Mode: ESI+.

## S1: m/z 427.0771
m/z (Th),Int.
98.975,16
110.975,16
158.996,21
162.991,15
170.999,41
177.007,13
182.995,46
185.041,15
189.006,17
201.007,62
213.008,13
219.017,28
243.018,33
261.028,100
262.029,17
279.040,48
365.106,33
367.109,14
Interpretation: Reads as metal adduct ion. (p = 0.58). Retention time: 26 s.

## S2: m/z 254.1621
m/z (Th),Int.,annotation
98.059,9,C5H8NO+ (loss of C6H12N4O)
108.044,4,C6H6NO+ (loss of C5H14N4O)
122.098,9,C8H12N+ (loss of C3H8N4O2)
124.037,6,
125.071,23,C6H9N2O+ (loss of C5H11N3O)
154.074,6,
167.117,39,C7H13N5+•
194.132,5,
195.112,100,
196.114,13,
254.161,20,C11H20N5O2+ precursor
Interpretation: [M+H]+ of C11H19N5O2; a weak lead is Verpacamide A, NC(N)=NCCCC1NC(=O)C2CCCN2C1=O or something close to it. Class: Carboxylic acids and derivatives. (p = 0.68). Retention time: 31 s.
Possible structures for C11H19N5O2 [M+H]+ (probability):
0.68 Verpacamide A, NC(N)=NCCCC1NC(=O)C2CCCN2C1=O
0.32 other

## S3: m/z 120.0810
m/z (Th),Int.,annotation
77.040,44,C6H5+ (loss of C2H5N)
78.043,4,
91.055,35,C7H7+ (loss of CH3N)
92.058,3,
93.068,5,
95.050,6,
102.048,7,
103.054,100,C8H7+ (loss of NH3)
104.057,12,
105.045,7,
118.066,10,
120.081,16,C8H10N+ precursor
Interpretation: Ion formula C8H10N+; adduct and structure open. A better scan would help confirm this. (p = 0.98). Retention time: 35 s.

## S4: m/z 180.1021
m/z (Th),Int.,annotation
84.961,4,
90.902,3,
91.056,11,
97.970,7,
103.053,15,
105.070,10,C8H9+ (loss of C2H5NO2)
107.012,3,
117.070,5,C9H9+ (loss of CH5NO2)
118.064,16,
119.073,58,C8H9N+•
134.096,100,C9H12N+ (loss of CH2O2)
135.100,7,
136.928,4,
161.104,3,
166.048,3,
Interpretation: Likely formula C10H13NO2 ([M+H]+, ion C10H14NO2+). A better scan would help confirm this. (p = 0.87). Retention time: 40 s.
Possible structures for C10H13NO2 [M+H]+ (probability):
0.12 CC(N)(Cc1ccccc1)C(=O)O
0.07 fusaric acid, CCCCc1ccc(C(=O)O)nc1
0.07 p-Methyl-phenylalanine, Cc1ccc(CC(N)C(=O)O)cc1
0.74 other

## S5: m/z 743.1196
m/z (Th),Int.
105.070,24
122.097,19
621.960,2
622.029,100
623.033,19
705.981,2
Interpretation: Small ions: 122.097 C8H12N+, 105.070 C8H9+. Retention time: 51 s.

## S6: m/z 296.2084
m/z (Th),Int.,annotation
120.082,10,
140.917,4,
159.094,5,
162.116,6,
163.124,5,C10H15N2+ (loss of C4H11N3O2)
175.125,11,
187.124,4,C12H15N2+ (loss of C2H11N3O2)
189.138,5,C12H17N2+ (loss of C2H9N3O2)
201.139,13,C13H17N2+ (loss of CH9N3O2)
218.166,4,
219.150,53,C13H19N2O+ (loss of CH7N3O)
237.160,100,C13H21N2O2+ (loss of CH5N3)
238.164,11,
244.145,9,
261.171,15,C14H21N4O+ (loss of H2O + NH3)
262.155,7,
279.183,12,C14H23N4O2+ (loss of NH3)
296.206,25,C14H26N5O2+ precursor
Interpretation: Tentative composition C14H26N5O2+. (p = 0.51). Retention time: 166 s.

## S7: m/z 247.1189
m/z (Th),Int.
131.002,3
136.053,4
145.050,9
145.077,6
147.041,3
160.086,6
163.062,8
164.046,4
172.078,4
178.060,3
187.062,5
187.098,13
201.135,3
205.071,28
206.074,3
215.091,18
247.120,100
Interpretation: Losses from the precursor: C3H6 to 205.071, C2H4O2 to 187.098. Small ions: 145.077 C9H9N2+, 145.050 C6H9O4+. Retention time: 182 s.

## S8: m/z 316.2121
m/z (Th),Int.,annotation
81.069,15,
84.081,12,C5H10N+
102.091,100,C5H12NO+
103.094,7,
115.039,29,C5H7O3+
119.046,5,
123.117,22,C9H15+ (loss of C7H15NO5)
187.997,5,
201.006,8,
243.114,8,
316.214,21,C16H30NO5+ precursor
Interpretation: Likely formula C16H29NO5 ([M+H]+, ion C16H30NO5+). Class: Fatty Acyls. (p = 0.89). Retention time: 187 s.
Possible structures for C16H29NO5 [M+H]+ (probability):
0.11 COC(=O)CCC(=O)OCCN1C(C)(C)CC(O)CC1(C)C
0.03 CC1(C)CC(OC(=O)CCCC(=O)O)CC(C)(C)N1CCO (in silico)
0.03 COC(=O)CCC(=O)OC1CC(C)(C)N(CCO)C(C)(C)C1 (in silico)
0.83 other

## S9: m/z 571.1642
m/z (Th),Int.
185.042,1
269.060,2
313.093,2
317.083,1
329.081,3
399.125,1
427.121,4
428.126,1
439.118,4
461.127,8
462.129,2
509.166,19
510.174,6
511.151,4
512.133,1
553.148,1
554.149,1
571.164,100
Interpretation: Likely formula C23H32O15 ([M+Na]+, ion C23H32NaO15+). Retention time: 189 s.

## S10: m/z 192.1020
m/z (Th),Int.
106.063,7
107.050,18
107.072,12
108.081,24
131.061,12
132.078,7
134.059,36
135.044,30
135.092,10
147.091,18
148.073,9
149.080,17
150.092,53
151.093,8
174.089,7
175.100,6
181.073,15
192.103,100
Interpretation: Tentative composition C11H14NO2+. This ion alone may not settle the call. Retention time: 191 s.

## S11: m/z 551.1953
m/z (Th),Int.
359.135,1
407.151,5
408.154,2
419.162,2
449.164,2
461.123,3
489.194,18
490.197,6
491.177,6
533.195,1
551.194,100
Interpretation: Formula candidates: C26H30F3N4O4S+, score 0.17. Retention time: 196 s.

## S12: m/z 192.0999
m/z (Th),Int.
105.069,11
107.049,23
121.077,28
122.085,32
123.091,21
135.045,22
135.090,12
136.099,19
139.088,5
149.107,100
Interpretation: Small ions: 121.077 C7H9N2+. Retention time: 208 s.

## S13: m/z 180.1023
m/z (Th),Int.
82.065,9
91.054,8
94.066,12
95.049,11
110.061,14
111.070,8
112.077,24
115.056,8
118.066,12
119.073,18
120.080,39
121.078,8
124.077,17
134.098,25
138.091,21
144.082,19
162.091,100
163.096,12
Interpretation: Losses from the precursor: H2O to 162.091, 2 H2O to 144.082, C2H2O to 138.091, C2H4O2 to 120.080. Small ions: 138.091 C8H12NO+, 118.066 C8H8N+, 95.049 C6H7O+, 91.054 C7H7+, 82.065 C5H8N+. Retention time: 209 s.

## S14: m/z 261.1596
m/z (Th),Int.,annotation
142.065,6,C10H8N+ (loss of C5H13NO2)
143.073,8,
144.044,4,
145.052,6,
158.096,2,
160.076,100,C10H10NO+ (loss of C5H11NO)
161.080,10,
170.060,11,
202.086,18,C12H12NO2+ (loss of C3H9N)
Interpretation: [M]+ of C15H21N2O2; best candidate, uncertain: COC(=O)C(Cc1c[nH]c2ccccc12)[N+](C)(C)C. (p = 0.55). Retention time: 210 s.
Possible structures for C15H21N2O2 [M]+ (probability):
0.55 COC(=O)C(Cc1c[nH]c2ccccc12)[N+](C)(C)C
0.45 other

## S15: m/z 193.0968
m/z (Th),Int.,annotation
106.063,6,
107.050,9,C7H7O+ (loss of C3H6N2O)
118.055,4,
132.068,7,
133.076,100,C8H9N2+ (loss of C2H4O2)
134.058,3,
134.083,12,
135.046,12,
161.070,16,C9H9N2O+ (loss of CH4O)
193.098,6,C10H13N2O2+ precursor
Interpretation: Tentative composition C10H13N2O2+. Possibly formed in the source. (p = 0.69). Retention time: 216 s.

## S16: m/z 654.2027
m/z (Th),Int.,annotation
97.029,100,C5H5O2+
98.032,5,
106.028,12,C6H4NO+
124.040,19,C6H6NO2+
127.039,12,C6H7O3+
145.049,7,C6H9O4+
220.060,98,
221.065,18,
238.072,35,C11H12NO5+
239.075,9,
254.064,10,
256.081,5,C11H14NO6+
382.112,11,C14H22O12+•
400.124,22,C17H22NO10+
482.165,7,C22H28NO11+ (loss of C7H8O5)
526.157,5,C23H28NO13+ (loss of C6H8O3)
544.164,46,
545.168,15,
Interpretation: Tentative composition C29H36NO16+. (p = 0.59). Retention time: 217 s.

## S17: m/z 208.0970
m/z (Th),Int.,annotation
84.960,5,
103.054,13,C8H7+ (loss of C3H7NO3)
118.066,3,
120.081,100,C8H10N+ (loss of C3H4O3)
121.084,4,
147.086,5,
159.093,17,
161.108,5,
177.103,3,
182.050,3,
Interpretation: Tentative composition C11H14NO3+. This ion alone may not settle the call. (p = 0.72). Retention time: 219 s.

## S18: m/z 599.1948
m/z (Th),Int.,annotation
339.074,1,
357.085,1,
381.085,1,
405.155,1,
437.146,1,
455.153,6,C19H28NaO11+ (loss of C6H8O4)
456.153,1,
461.127,2,C17H26NaO13+ (loss of C8H10O2)
467.153,3,C20H28NaO11+ (loss of C5H8O4)
471.116,1,C20H23O13+ (loss of C5H13NaO2)
497.166,2,
513.129,1,
537.196,20,C24H34NaO12+ (loss of CH2O3)
538.198,6,
539.177,5,
540.177,1,
581.182,2,
599.195,100,C25H36NaO15+ precursor
Interpretation: [M+Na]+ of C25H36O15; a weak lead is CC(O)(CC(=O)O)CC(=O)OCC1OC(OCCc2ccc(O)cc2)C(OC2OCC(O)(CO)C2O)C(O)C1O or something close to it. (p = 0.50). Retention time: 220 s.
Possible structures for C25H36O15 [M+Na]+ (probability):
0.21 CC(O)(CC(=O)O)CC(=O)OCC1OC(OCCc2ccc(O)cc2)C(OC2OCC(O)(CO)C2O)C(O)C1O
0.79 other

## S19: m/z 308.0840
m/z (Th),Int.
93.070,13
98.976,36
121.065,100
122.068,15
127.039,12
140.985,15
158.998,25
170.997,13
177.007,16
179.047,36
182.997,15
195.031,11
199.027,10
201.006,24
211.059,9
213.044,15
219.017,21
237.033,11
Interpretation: Reads as calcium adduct ion (CaC10H22NO5S+). (p = 0.56). Retention time: 221 s.

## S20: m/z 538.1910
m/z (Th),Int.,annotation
97.029,100,C5H5O2+
98.032,5,
106.030,9,C6H4NO+
124.039,15,C6H6NO2+
196.061,4,
220.060,69,C11H10NO4+
221.064,10,
238.070,12,
254.065,15,
256.080,3,
400.123,23,
401.127,4,
Interpretation: [M+H]+ of C25H31NO12; a weak lead is O=C(OCC1(O)COC(OC2C(Oc3ccc(CCO)cc3)OC(CO)C(O)C2O)C1O)c1cccnc1 or something close to it. Class: Organooxygen compounds. (p = 0.56). Retention time: 224 s.
Possible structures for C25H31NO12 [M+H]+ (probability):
0.56 O=C(OCC1(O)COC(OC2C(Oc3ccc(CCO)cc3)OC(CO)C(O)C2O)C1O)c1cccnc1
0.08 O=C(OCC1(O)COC(OC2C(Oc3ccc(CCO)cc3)OC(CO)C(O)C2O)C1O)c1ccccn1
0.36 other

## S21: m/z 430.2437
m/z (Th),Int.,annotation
81.070,3,
84.081,5,C5H10N+ tetrahydropyridinium (piperidine type)
99.044,5,C5H7O2+
102.092,7,C5H12NO+
115.039,10,C5H7O3+ from *C(=O)CCC(=O)OC
123.117,13,C9H15+
124.119,3,
149.097,3,
151.031,2,
159.065,34,C7H11O4+ from *CCOC(=O)CCC(=O)OC
160.070,4,
176.094,3,
216.124,100,C10H18NO4+
217.125,11,
218.128,2,
242.139,6,C12H20NO4+ (loss of C9H16O4)
430.245,7,C21H36NO8+ precursor
Interpretation: [M+H]+ of C21H35NO8, probably COC(=O)CCC(=O)OCCN1C(C)(C)CC(OC(=O)CCC(=O)OC)CC1(C)C. Class: Carboxylic acids and derivatives. (p = 0.78). Retention time: 243 s.
Possible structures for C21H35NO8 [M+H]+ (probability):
0.78 COC(=O)CCC(=O)OCCN1C(C)(C)CC(OC(=O)CCC(=O)OC)CC1(C)C
0.22 other

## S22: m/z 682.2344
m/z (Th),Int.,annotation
97.029,100,C5H5O2+
106.029,7,C6H4NO+
124.040,18,C6H6NO2+
127.040,13,C6H7O3+
220.061,95,C11H10NO4+
221.063,12,
238.071,46,C11H12NO5+
239.076,6,
254.066,15,C11H12NO6+
256.082,7,C11H14NO6+
280.082,5,C13H14NO6+
382.116,9,
400.123,23,
401.129,6,C14H25O13+
482.169,11,C22H28NO11+
526.154,7,
544.166,71,C23H30NO14+ (loss of C8H10O2)
545.171,18,
Interpretation: Likely formula C31H39NO16 ([M+H]+, ion C31H40NO16+). (p = 0.82). Retention time: 245 s.

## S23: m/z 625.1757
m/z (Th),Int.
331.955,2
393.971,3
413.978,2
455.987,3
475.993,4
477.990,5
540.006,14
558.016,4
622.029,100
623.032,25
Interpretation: Ion formula C28H33O16+; adduct and structure open. Some main peaks are unassigned, so the spectrum may be mixed. Retention time: 247 s.

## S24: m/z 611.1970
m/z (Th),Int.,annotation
85.031,3,
129.057,4,
153.019,17,C7H5O4+
177.054,9,C10H9O3+
179.035,3,
195.031,8,
219.031,4,
245.041,2,
263.057,7,C13H11O6+
281.067,2,
303.086,100,C16H15O6+
304.090,15,
345.097,3,
Interpretation: [M+H]+ of C28H34O15; a weak lead is Hesperidin, COc1ccc(C2CC(=O)c3c(O)cc(OC4OC(COC5OC(C)C(O)C(O)C5O)C(O)C(O)C4O)cc3O2)cc1O or something close to it. (p = 0.52). Retention time: 251 s.
Possible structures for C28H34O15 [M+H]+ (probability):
0.52 Hesperidin, COc1ccc(C2CC(=O)c3c(O)cc(OC4OC(COC5OC(C)C(O)C(O)C5O)C(O)C(O)C4O)cc3O2)cc1O
0.15 Neohesperidin, COc1ccc(C2CC(=O)c3c(O)cc(OC4OC(CO)C(O)C(O)C4OC4OC(C)C(O)C(O)C4O)cc3O2)cc1O
0.33 other

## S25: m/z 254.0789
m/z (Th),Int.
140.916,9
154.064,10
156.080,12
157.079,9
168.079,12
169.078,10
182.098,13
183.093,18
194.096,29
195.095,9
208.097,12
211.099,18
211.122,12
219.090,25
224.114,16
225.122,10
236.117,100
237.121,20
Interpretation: Tentative composition C13H13NNaO3+. This ion alone may not settle the call. Retention time: 252 s.

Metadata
Source given for the study: food metagenome
Acquired on: maXis
Preparation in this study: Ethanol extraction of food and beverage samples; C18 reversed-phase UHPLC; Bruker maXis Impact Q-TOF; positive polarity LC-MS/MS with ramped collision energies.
This injection: method: C18 RP-UHPLC, Bruker maXis Impact Q-TOF, positive mode LC-MS/MS; material: food and beverage; extract: ethanol
Study: Global Foodomics dataset 3500
